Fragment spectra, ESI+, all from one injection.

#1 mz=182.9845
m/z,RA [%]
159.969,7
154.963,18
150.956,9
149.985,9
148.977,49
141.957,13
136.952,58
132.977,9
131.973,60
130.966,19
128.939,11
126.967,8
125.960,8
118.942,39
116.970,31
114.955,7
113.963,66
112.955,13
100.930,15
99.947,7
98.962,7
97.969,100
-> Likely inorganic or metal-containing ion. Confidence 0.80. Elutes at 745 s.

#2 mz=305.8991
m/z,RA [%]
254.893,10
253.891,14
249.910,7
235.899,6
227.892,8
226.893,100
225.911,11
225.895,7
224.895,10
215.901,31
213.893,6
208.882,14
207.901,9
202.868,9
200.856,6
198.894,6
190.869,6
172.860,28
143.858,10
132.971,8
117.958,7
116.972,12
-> Likely inorganic or metal-containing ion. Confidence 0.80. Elutes at 743 s.

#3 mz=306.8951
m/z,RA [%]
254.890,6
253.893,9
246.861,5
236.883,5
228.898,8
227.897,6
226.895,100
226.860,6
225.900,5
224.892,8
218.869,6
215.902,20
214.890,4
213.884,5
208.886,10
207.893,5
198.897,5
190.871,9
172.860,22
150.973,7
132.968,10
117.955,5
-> Likely inorganic or metal-containing ion. Confidence 0.80. Elutes at 742 s.

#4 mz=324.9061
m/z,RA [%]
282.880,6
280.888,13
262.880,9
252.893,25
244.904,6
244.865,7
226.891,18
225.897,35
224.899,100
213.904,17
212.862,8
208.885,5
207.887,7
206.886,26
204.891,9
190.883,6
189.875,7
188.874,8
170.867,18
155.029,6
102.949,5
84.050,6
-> Likely inorganic or metal-containing ion. Confidence 0.80. Elutes at 750 s.

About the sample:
Organism: Homo sapiens
MS platform: maXis
Study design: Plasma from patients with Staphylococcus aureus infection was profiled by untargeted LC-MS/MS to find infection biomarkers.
Material: standard mix
Run type: standard
Project: S aureus infection biomarkers
